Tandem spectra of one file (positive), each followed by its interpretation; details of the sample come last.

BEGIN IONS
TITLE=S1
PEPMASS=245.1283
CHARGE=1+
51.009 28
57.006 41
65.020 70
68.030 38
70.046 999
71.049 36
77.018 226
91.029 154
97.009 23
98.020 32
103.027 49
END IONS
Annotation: Tentative composition C14H17N2O2+. This scan alone may not settle the call. Much of the strong signal is not assigned to this ion. Retention time: 1.3 min.

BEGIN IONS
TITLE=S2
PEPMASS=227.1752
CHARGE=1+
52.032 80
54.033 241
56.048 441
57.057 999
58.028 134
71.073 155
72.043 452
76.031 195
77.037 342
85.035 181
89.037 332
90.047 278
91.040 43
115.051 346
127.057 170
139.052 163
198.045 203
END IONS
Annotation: Tentative composition C12H23N2O2+. This scan alone may not settle the call. Retention time: 1.4 min.
Chance of each structure for C12H22N2O2 [M+H]+: 1-N,2-N-bis(prop-2-enoxy)cyclohexane-1,2-diamine, C=CCONC1CCCCC1NOCC=C (10%); CC(=NOCC(O)CNC(C)(C)C)C1C=C1 (in silico) (8%); other (82%)
Assigned peaks: 54.033 C3H4N+; 56.048 C3H6N+; 58.028 C2H4NO+; 72.043 C3H6NO+; 77.037 C6H5+; 115.051 C4H7N2O2+

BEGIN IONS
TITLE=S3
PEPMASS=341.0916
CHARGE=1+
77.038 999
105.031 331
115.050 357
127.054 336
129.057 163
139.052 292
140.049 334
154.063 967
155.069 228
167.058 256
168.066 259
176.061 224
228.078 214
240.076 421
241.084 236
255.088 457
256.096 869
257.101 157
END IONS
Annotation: Low-mass fragments fit 127.054 C10H7+. No confident formula. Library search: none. Retention time: 1.5 min.

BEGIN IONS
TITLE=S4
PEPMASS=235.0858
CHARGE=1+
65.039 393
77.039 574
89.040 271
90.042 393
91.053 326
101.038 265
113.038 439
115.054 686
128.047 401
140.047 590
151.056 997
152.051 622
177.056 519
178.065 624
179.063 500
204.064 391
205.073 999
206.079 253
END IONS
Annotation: C15H11N2O+; most likely C15H10N2O as [M+H]+. No structure assigned. Retention time: 1.4 min.

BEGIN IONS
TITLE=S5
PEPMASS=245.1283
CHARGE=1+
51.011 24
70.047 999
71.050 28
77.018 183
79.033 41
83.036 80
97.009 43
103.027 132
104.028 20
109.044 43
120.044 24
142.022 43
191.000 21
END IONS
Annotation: Tentative composition C14H17N2O2+. This scan alone may not settle the call. Much of the strong signal is not assigned to this ion. Retention time: 1.3 min.

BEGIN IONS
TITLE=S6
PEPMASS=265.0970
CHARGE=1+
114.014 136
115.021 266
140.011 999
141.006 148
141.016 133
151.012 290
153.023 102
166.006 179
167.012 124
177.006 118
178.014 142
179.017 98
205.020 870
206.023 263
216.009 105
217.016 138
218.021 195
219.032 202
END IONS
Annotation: Ion formula C16H13N2O2+; adduct and structure open. This scan alone may not settle the call. Much of the strong signal is not assigned to this ion. Retention time: 1.3 min.

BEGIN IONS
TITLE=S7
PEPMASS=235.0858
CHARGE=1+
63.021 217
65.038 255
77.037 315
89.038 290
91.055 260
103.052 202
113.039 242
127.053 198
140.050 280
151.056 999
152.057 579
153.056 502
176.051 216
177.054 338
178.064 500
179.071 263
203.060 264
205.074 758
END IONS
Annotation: C15H11N2O+; most likely C15H10N2O as [M+H]+. No structure assigned. Retention time: 1.4 min.
Assigned peaks: 63.021 C5H3+; 65.038 C5H5+; 77.037 C6H5+; 89.038 C7H5+; 91.055 C7H7+; 113.039 C9H5+; 127.053 C10H7+; 140.050 C10H6N+ (C5H5NO lost); 178.064 C13H8N+ (C2H3NO lost); 205.074 C14H9N2+ (CH2O lost)

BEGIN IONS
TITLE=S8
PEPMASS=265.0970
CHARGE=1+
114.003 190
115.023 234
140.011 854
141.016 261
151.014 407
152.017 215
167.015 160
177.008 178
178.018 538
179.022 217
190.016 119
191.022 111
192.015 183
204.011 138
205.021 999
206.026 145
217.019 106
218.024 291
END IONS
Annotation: Tentative composition C16H13N2O2+. This scan alone may not settle the call. Much of the strong signal is not assigned to this ion. Retention time: 1.3 min.

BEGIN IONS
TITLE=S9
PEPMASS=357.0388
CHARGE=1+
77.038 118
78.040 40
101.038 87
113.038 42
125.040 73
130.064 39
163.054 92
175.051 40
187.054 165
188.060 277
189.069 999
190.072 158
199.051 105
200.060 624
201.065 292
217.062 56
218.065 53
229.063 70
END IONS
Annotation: Tentative composition C21H9O6+. Retention time: 1.5 min.

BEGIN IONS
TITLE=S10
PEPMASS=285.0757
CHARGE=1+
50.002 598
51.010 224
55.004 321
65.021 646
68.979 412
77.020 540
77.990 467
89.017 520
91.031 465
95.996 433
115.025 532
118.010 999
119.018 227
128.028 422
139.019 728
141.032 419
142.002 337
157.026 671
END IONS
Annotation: Ion formula C16H13O5+; adduct and structure open. This scan alone may not settle the call. Much of the strong signal is not assigned to this ion. Retention time: 1.5 min.

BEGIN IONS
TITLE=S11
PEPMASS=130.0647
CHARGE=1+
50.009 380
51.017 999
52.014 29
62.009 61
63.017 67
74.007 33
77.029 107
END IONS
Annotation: Tentative composition C9H8N+. Much of the strong signal is not assigned to this ion. Retention time: 1.4 min.

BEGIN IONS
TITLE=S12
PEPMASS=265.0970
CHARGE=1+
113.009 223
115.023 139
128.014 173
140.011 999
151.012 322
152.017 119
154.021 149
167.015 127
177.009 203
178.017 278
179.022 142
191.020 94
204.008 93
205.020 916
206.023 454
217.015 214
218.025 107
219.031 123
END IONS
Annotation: Ion formula C16H13N2O2+; adduct and structure open. This scan alone may not settle the call. Much of the strong signal is not assigned to this ion. Retention time: 1.3 min.

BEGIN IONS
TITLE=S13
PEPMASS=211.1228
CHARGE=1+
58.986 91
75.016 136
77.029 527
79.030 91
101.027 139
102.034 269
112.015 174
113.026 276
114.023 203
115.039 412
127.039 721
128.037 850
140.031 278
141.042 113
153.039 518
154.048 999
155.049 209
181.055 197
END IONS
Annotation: Tentative composition C14H15N2+. This scan alone may not settle the call. Much of the strong signal is not assigned to this ion. Retention time: 1.3 min.

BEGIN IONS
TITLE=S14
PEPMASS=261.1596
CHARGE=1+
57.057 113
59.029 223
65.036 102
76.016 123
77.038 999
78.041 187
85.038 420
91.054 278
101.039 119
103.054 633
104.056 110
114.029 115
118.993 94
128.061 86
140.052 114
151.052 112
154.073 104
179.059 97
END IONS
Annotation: C15H21N2O2+; most likely C15H20N2O2 as [M+H]+. No structure assigned. This scan alone may not settle the call. Retention time: 1.5 min.
Assigned peaks: 77.038 C6H5+; 85.038 C3H5N2O+; 91.054 C7H7+; 101.039 C8H5+; 103.054 C8H7+

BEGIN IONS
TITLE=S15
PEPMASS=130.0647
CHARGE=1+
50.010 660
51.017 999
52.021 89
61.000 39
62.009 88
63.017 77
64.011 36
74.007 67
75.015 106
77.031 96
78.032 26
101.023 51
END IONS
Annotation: Tentative composition C9H8N+. Much of the strong signal is not assigned to this ion. Retention time: 1.4 min.

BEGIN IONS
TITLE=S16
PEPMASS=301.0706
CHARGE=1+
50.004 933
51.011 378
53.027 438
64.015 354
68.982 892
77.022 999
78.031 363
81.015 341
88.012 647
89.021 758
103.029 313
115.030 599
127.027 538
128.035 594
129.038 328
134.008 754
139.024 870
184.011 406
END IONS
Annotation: Ion formula C16H13O6+; adduct and structure open. This scan alone may not settle the call. Much of the strong signal is not assigned to this ion. Retention time: 1.3 min.

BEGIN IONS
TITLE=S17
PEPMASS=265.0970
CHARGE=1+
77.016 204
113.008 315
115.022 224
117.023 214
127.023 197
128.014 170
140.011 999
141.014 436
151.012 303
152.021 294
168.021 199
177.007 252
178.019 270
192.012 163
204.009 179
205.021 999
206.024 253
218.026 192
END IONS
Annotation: Tentative composition C16H13N2O2+. This scan alone may not settle the call. Much of the strong signal is not assigned to this ion. Retention time: 1.3 min.

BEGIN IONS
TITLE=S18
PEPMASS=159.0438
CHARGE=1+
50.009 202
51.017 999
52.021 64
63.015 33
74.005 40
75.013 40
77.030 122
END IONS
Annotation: Ion formula C10H7O2+; adduct and structure open. This scan alone may not settle the call. Much of the strong signal is not assigned to this ion. Retention time: 1.4 min.

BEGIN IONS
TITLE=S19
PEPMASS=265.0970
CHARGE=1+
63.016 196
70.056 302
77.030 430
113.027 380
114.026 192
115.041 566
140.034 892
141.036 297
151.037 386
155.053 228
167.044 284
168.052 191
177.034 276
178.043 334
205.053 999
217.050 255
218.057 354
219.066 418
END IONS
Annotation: Ion formula C16H13N2O2+; adduct and structure open. This scan alone may not settle the call. Much of the strong signal is not assigned to this ion. Retention time: 1.4 min.

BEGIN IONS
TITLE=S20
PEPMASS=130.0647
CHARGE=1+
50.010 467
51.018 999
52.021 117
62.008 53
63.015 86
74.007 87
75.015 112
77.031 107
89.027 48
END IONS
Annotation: Tentative composition C9H8N+. Much of the strong signal is not assigned to this ion. Retention time: 1.4 min.

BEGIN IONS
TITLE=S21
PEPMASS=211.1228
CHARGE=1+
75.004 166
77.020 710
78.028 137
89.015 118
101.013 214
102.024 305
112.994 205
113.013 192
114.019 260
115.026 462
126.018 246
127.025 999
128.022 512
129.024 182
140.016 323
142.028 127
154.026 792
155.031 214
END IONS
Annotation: Ion formula C14H15N2+; adduct and structure open. This scan alone may not settle the call. Much of the strong signal is not assigned to this ion. Retention time: 1.3 min.

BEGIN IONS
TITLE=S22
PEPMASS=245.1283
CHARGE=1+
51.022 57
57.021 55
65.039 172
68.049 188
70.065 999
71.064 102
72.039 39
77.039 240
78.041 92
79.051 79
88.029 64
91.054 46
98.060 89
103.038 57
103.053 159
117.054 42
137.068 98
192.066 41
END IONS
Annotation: Tentatively cyclo(L-Phe-D-Pro), O=C1NC(Cc2ccccc2)C(=O)N2CCCC12 or a related isomer (C14H16N2O2, [M+H]+). Retention time: 1.3 min.
Chance of each structure for C14H16N2O2 [M+H]+: cyclo(L-Phe-D-Pro), O=C1NC(Cc2ccccc2)C(=O)N2CCCC12 (69%); other (31%)
Assigned peaks: 51.022 C4H3+; 65.039 C5H5+; 68.049 C4H6N+; 70.065 C4H8N+; 77.039 C6H5+; 91.054 C7H7+; 98.060 C5H8NO+; 103.053 C8H7+

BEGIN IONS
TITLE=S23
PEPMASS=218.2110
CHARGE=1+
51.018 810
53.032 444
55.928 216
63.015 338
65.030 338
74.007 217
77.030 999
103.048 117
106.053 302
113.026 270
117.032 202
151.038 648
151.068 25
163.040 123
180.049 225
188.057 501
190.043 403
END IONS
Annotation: Tentative composition C12H28NO2+. This scan alone may not settle the call. Much of the strong signal is not assigned to this ion. Retention time: 1.4 min.

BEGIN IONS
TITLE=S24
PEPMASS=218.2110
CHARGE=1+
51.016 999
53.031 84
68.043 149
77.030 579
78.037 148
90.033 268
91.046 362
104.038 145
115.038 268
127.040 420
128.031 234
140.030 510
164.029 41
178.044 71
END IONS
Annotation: Tentative composition C12H28NO2+. This scan alone may not settle the call. Much of the strong signal is not assigned to this ion. Retention time: 1.4 min.

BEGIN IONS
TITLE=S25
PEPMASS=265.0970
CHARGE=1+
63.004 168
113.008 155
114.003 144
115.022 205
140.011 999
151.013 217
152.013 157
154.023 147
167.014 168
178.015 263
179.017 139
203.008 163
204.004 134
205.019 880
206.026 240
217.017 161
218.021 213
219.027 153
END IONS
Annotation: Tentative composition C16H13N2O2+. This scan alone may not settle the call. Much of the strong signal is not assigned to this ion. Retention time: 1.3 min.

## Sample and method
Organism or sample type: Antarctic bacteria
Mass spectrometer: Agilent QTOF
Study design: Antarctic bacterial strains were grown in several culture media and exposed to elicitors (sodium nitroprusside, lipopolysaccharide, coculture) to activate silent secondary metabolite production. Ethyl acetate extracts were profiled by LC-QTOF-MS/MS and molecular networking, with uninoculated media as controls.
Preparation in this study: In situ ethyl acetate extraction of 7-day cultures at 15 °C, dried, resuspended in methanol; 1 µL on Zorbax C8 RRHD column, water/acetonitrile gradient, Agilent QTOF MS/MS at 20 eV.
Medium: IMA
Treatment: lipopolysaccharide (LPS)
Data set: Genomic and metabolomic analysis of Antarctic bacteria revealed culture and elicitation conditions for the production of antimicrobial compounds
